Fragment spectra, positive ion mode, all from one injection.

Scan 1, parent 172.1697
> 33 % | 172.170 [C10H22NO+ precursor]
8–33 % | 116.107 [C6H14NO+ (loss of C4H8)] 130.159 [C8H20N+ (loss of C2H2O)]
≤ 8 % | 87.044 89.940 107.951 125.961 130.966 148.977
Identity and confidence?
Tentatively N,N-Dibutylacetamide, CCCCN(CCCC)C(C)=O (C10H21NO, [M+H]+). (p = 0.65). Elutes at 8.4 min.
Possible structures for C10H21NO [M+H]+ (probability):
65% N,N-Dibutylacetamide, CCCCN(CCCC)C(C)=O
35% none of these

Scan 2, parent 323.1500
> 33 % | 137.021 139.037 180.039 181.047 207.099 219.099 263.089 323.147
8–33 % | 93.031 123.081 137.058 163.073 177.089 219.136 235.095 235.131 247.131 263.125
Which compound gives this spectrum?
Small ions: 123.081 C8H11O+. Elutes at 8.6 min.

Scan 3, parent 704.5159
> 33 % | 103.075 [C5H11O2+] 117.091 [C6H13O2+] 161.117 [C8H17O3+]
8–33 % | 89.060 [C4H9O2+] 101.060 [C5H9O2+] 115.075 [C6H11O2+] 147.102 [C7H15O3+] 175.133 [C9H19O3+] 219.159 [C11H23O4+] 447.348
≤ 8 % | 87.044 [C4H7O2+] 87.081 [C5H11O+] 97.065 99.081 [C6H11O+] 101.096 [C6H13O+] 205.143 [C10H21O4+] 233.175 277.201
Which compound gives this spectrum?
Ion C34H74NO13+, likely [M+NH4]+ of C34H70O13; structure open. (p = 0.73). Elutes at 9.0 min.

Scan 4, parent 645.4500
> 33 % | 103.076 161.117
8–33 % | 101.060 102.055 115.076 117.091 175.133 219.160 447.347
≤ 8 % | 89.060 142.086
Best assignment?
Small ions: 161.117 C8H17O3+, 117.091 C6H13O2+, 115.076 C6H11O2+, 103.076 C5H11O2+, 102.055 C4H8NO2+, 101.060 C5H9O2+. Elutes at 8.6 min.

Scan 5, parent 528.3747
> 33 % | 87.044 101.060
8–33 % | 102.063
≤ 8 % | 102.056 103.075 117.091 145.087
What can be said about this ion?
Candidate ion formulas, none certain: C25H54NO10+ (score 0.76, explains 71%). Top candidate: [M+NH4]+ of C25H50O10. Under C25H54NO10+: peaks explained: 103.075 C5H11O2+, 101.060 C5H9O2+, 87.044 C4H7O2+. Elutes at 8.9 min.

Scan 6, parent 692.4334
> 33 % | 117.091 [C6H13O2+] 193.061 [C9H9N2O3+]
8–33 % | 115.076 [C6H11O2+] 175.133 [C9H19O3+] 211.072 [C9H11N2O4+] 233.093 [C12H13N2O3+] 233.175 [C12H25O4+] 251.103 [C12H15N2O4+] 309.145 [C15H21N2O5+] 367.188 [C18H27N2O6+]
≤ 8 % | 99.081 193.144 [C9H21O4+] 207.113 [C11H15N2O2+] 251.186 [C12H27O5+] 309.227 425.229 447.348 [C28H47O4+] 448.353
Annotation?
Best ion formula, uncertain: C33H62N3O12+. (p = 0.61). Elutes at 9.0 min.

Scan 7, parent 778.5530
> 33 % | 89.060 [C4H9O2+] 101.060 [C5H9O2+] 103.075 [C5H11O2+] 147.102 [C7H15O3+]
8–33 % | 87.044 [C4H7O2+] 115.076 [C6H11O2+] 117.091 [C6H13O2+] 133.086 [C6H13O3+] 161.117 [C8H17O3+] 173.118 [C9H17O3+] 191.128 [C9H19O4+] 205.143 [C10H21O4+]
≤ 8 % | 75.044 [C3H7O2+] 87.081 [C5H11O+] 97.065 [C6H9O+] 99.080 [C6H11O+] 224.807 447.349
Best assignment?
Ion C37H80NO15+, likely [M+NH4]+ of C37H76O15; structure open. This scan alone may not settle the call. (p = 0.71). Elutes at 8.4 min.
Possible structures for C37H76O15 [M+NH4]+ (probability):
24% CCCCCCCCCOCCOCCOCCOCCOCCOCCOCCOCCOCCOCCOCCOCCOCCOCCO
76% none of these

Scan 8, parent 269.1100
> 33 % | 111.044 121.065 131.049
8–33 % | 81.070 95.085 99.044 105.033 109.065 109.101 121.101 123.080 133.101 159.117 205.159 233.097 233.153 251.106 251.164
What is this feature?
Small ions: 111.044 C6H7O2+, 109.065 C7H9O+, 99.044 C5H7O2+, 81.070 C6H9+. Elutes at 8.6 min.

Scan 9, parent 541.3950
> 33 % | 117.091 [C6H13O2+]
8–33 % | 115.076 [C6H11O2+] 175.133 [C9H19O3+] 447.348
≤ 8 % | 87.044 [C4H7O2+] 99.081 [C6H11O+] 101.096 233.175 [C12H25O4+]
What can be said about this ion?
Tentatively PPG (9), CC(O)COC(C)COC(C)COC(C)COC(C)COC(C)COC(C)COC(C)COC(C)CO (C27H56O10, [M+H]+). (p = 0.67). Elutes at 8.4 min.
Possible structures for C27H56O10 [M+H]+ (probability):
67% PPG (9), CC(O)COC(C)COC(C)COC(C)COC(C)COC(C)COC(C)COC(C)COC(C)CO
33% none of these

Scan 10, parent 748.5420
> 33 % | 89.060 [C4H9O2+] 103.075 [C5H11O2+] 117.091 [C6H13O2+] 161.118 [C8H17O3+]
8–33 % | 87.044 [C4H7O2+] 99.081 [C6H11O+] 101.060 [C5H9O2+] 115.075 [C6H11O2+] 133.086 [C6H13O3+] 147.102 [C7H15O3+] 173.117 [C9H17O3+] 175.133 [C9H19O3+] 191.128 [C9H19O4+] 205.144 [C10H21O4+] 219.159 [C11H23O4+] 447.347
≤ 8 % | 75.044 [C3H7O2+] 101.096 [C6H13O+]
Best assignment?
Ion C36H78NO14+, likely [M+NH4]+ of C36H74O14; structure open. (p = 0.78). Elutes at 8.9 min.

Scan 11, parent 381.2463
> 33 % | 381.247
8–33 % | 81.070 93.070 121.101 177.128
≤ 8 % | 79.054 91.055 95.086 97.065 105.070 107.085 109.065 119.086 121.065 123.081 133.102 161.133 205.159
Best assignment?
Candidate ion formulas, none certain: C22H37O3S+ (score 0.55, explains 100%). Under C22H37O3S+: assigned ions: 205.159 C14H21O+, 177.128 C12H17O+, 161.133 C12H17+, 133.102 C10H13+, 123.081 C8H11O+, 121.101 C9H13+, 121.065 C8H9O+, 119.086 C9H11+, 109.065 C7H9O+, 107.085 C8H11+, 105.070 C8H9+, 97.065 C6H9O+, 95.086 C7H11+, 93.070 C7H9+, 91.055 C7H7+, 81.070 C6H9+, 79.054 C6H7+. Elutes at 8.6 min.

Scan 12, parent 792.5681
> 33 % | 89.060 [C4H9O2+] 101.060 [C5H9O2+] 103.076 [C5H11O2+] 115.076 [C6H11O2+] 117.091 [C6H13O2+] 133.086 [C6H13O3+]
8–33 % | 75.044 [C3H7O2+] 87.044 [C4H7O2+] 97.065 [C6H9O+] 99.081 [C6H11O+] 147.102 [C7H15O3+] 161.118 [C8H17O3+] 173.117 [C9H17O3+] 175.133 [C9H19O3+] 191.128 [C9H19O4+] 219.159 [C11H23O4+] 447.349
≤ 8 % | 113.060 [C6H9O2+]
Which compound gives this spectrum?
Best ion formula, uncertain: C38H82NO15+. (p = 0.53). Elutes at 8.8 min.

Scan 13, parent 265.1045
> 33 % | 265.105 [C12H18NaO5+ precursor]
8–33 % | 123.080 [C8H11O+] 193.084 [C9H14NaO3+ (loss of C3H4O2)]
≤ 8 % | 107.086 [C8H11+] 109.065 [C7H9O+] 109.101 [C8H13+] 121.101 [C9H13+] 125.060 [C7H9O2+] 133.101 [C10H13+] 137.096 [C9H13O+] 149.097 [C10H13O+] 163.112 [C11H15O+] 167.093 173.133 205.123 219.139 247.133 247.170
What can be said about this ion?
Ion C12H18NaO5+, likely [M+Na]+ of C12H18O5; structure open. (p = 0.81). Elutes at 8.4 min.

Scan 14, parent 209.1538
> 33 % | 209.154 [C13H21O2+ precursor]
8–33 % | 84.960
≤ 8 % | 93.070 [C7H9+] 95.086 [C7H11+] 102.971 107.086 [C8H11+] 109.101 [C8H13+] 121.101 [C9H13+ (loss of C4H8O2)] 133.101 [C10H13+ (loss of C3H8O2)] 135.117 [C10H15+ (loss of C3H6O2)] 143.997 149.133 [C11H17+ (loss of C2H4O2)] 151.112 [C10H15O+ (loss of C3H6O)] 166.078 173.133 [C13H17+ (loss of 2 H2O)] 181.101 191.143 [C13H19O+ (loss of H2O)] 194.130 [C12H18O2+•]
Annotation?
Composition C13H21O2+; not identified further. (p = 1.00). Elutes at 9.1 min.
Possible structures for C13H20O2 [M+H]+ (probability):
30% CC(=O)C=CC12OC1(C)CCCC2(C)C
4% 3,3,5-trimethyl-4-[(E)-3-oxobut-1-enyl]cyclohexan-1-one, CC(=O)C=CC1C(C)CC(=O)CC1(C)C
66% none of these

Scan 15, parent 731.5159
> 33 % | 89.060 [C4H9O2+] 103.075 [C5H11O2+] 115.075 [C6H11O2+] 117.091 [C6H13O2+]
8–33 % | 87.044 [C4H7O2+] 101.060 [C5H9O2+] 133.086 [C6H13O3+] 147.102 [C7H15O3+] 161.117 [C8H17O3+] 175.133 [C9H19O3+] 447.347
≤ 8 % | 75.044 [C3H7O2+] 99.080 [C6H11O+] 167.109 173.117 [C9H17O3+] 219.159 [C11H23O4+] 271.056 385.434
Identity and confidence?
Best ion formula, uncertain: C36H75O14+. Another ion of the same compound would help confirm this. (p = 0.76). Elutes at 8.9 min.

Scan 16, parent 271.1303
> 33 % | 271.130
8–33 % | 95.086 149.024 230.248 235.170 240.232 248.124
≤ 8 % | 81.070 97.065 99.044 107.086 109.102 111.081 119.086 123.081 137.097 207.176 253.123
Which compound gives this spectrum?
Small ions: 137.097 C9H13O+, 123.081 C8H11O+, 119.086 C9H11+, 111.081 C7H11O+, 109.102 C8H13+, 107.086 C8H11+, 99.044 C5H7O2+, 97.065 C6H9O+, 95.086 C7H11+, 81.070 C6H9+. Elutes at 8.7 min.

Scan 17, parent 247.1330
> 33 % | 124.087 149.060 [C9H9O2+ (loss of C6H10O)] 169.102 [C13H13+ (loss of C2H6O3)] 201.128 [C14H17O+ (loss of CH2O2)] 211.112 [C15H15O+ (loss of 2 H2O)] 229.123 [C15H17O2+ (loss of H2O)] 247.133 [C15H19O3+ precursor]
8–33 % | 95.086 [C7H11+] 107.086 [C8H11+] 119.085 [C9H11+] 159.117 [C12H15+ (loss of C3H4O3)] 183.117 [C14H15+ (loss of CH2O2 + H2O)] 187.112 [C13H15O+ (loss of C2H4O2)] 187.148 211.148 219.138 [C14H19O2+ (loss of CO)] 229.087 229.159
Identity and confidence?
Composition C15H19O3+; not identified further. (p = 1.00). Elutes at 8.6 min.

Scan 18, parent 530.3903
> 33 % | 101.060 [C5H9O2+] 115.076 [C6H11O2+]
8–33 % | 87.044 [C4H7O2+] 97.065 [C6H9O+] 103.075 [C5H11O2+] 117.091 [C6H13O2+]
≤ 8 % | 87.081 [C5H11O+] 99.081 [C6H11O+] 101.096 102.063 155.107 [C9H15O2+] 159.102 [C8H15O3+] 161.118 [C8H17O3+] 173.117 [C9H17O3+] 175.133 [C9H19O3+] 217.144 231.159 [C12H23O4+] 447.347
What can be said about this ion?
Ion C25H56NO10+, likely [M+NH4]+ of C25H52O10; structure open. (p = 0.72). Elutes at 8.6 min.

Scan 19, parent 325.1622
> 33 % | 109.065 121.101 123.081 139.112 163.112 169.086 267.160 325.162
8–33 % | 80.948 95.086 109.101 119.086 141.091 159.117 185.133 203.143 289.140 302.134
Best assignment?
Small ions: 163.112 C11H15O+, 159.117 C12H15+, 141.091 C8H13O2+, 139.112 C9H15O+, 123.081 C8H11O+, 121.101 C9H13+, 119.086 C9H11+, 109.101 C8H13+, 109.065 C7H9O+, 95.086 C7H11+. Candidate ion formulas, none certain: C15H26NaO6+ (score 0.10, explains 89%). Elutes at 8.6 min.

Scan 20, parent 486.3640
> 33 % | 115.076 [C6H11O2+]
8–33 % | 97.065 [C6H9O+] 101.060 [C5H9O2+] 117.091 [C6H13O2+] 173.118 [C9H17O3+] 231.159 [C12H23O4+]
≤ 8 % | 75.044 87.044 87.081 99.081 101.096 102.063 155.107 175.134 289.201 347.244 422.314 447.349
What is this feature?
Ion C23H52NO9+, likely [M+NH4]+ of C23H48O9; structure open. (p = 0.77). Elutes at 8.8 min.

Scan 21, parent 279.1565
> 33 % | 279.157 [C14H24NaO4+ precursor]
8–33 % | 80.948 111.081 [C7H11O+] 149.024 238.180
≤ 8 % | 95.085 [C7H11+] 107.085 [C8H11+] 109.101 [C8H13+] 119.086 [C9H11+] 123.042 [C5H8NaO2+] 123.081 [C8H11O+] 123.117 [C9H15+] 145.102 [C11H13+] 159.117 [C12H15+] 161.133 [C12H17+] 189.127 [C13H17O+ (loss of CH7NaO3)] 206.154 261.149
Annotation?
Best ion formula, uncertain: C14H24NaO4+. The call may need more than this one scan. (p = 0.51). Elutes at 8.6 min.

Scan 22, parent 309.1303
> 33 % | 309.131 [C14H22NaO6+ precursor]
8–33 % | 109.101 [C8H13+] 123.081 [C8H11O+] 247.203
≤ 8 % | 95.086 [C7H11+] 107.086 [C8H11+] 109.065 [C7H9O+] 119.086 [C9H11+] 121.101 [C9H13+] 133.101 [C10H13+] 137.096 [C9H13O+] 159.117 [C12H15+] 227.180 245.191 251.162 273.183 291.159 291.194
What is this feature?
Best ion formula, uncertain: C14H22NaO6+. The call may need more than this one scan. (p = 0.70). Elutes at 8.6 min.

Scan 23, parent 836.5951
> 33 % | 89.060 [C4H9O2+] 101.060 [C5H9O2+] 103.075 [C5H11O2+] 117.091 [C6H13O2+] 133.086 [C6H13O3+] 147.102 [C7H15O3+] 161.117 [C8H17O3+]
8–33 % | 75.044 [C3H7O2+] 113.060 [C6H9O2+] 115.076 [C6H11O2+] 173.118 [C9H17O3+] 175.133 [C9H19O3+] 191.128 [C9H19O4+] 205.144 [C10H21O4+] 447.348 [C28H47O4+]
≤ 8 % | 87.044 [C4H7O2+] 99.081 [C6H11O+] 219.158
What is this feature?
Best ion formula, uncertain: C40H86NO16+. (p = 0.68). Elutes at 8.8 min.

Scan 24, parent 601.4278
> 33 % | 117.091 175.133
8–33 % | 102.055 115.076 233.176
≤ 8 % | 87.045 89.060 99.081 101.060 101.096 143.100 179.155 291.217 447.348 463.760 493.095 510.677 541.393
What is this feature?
Small ions: 117.091 C6H13O2+, 115.076 C6H11O2+, 102.055 C4H8NO2+. Candidate ion formulas, none certain: C28H61N2O11+ (score 0.09, explains 79%). Elutes at 8.6 min.

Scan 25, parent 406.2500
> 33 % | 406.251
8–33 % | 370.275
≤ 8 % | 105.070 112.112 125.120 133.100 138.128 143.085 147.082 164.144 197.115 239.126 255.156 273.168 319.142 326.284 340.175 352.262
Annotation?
Neutral losses: HCl to 370.275, HPO3 to 326.284. Small ions: 138.128 C9H16N+, 112.112 C7H14N+. Elutes at 8.6 min.

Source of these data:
Species: Pseudo-nitzschia subpacifica
Acquired on: Q-Exactive
Material: culture dissolved organic matter
Extract: filtered (DOM)
Study: Pseudonitzschia Metabolomes
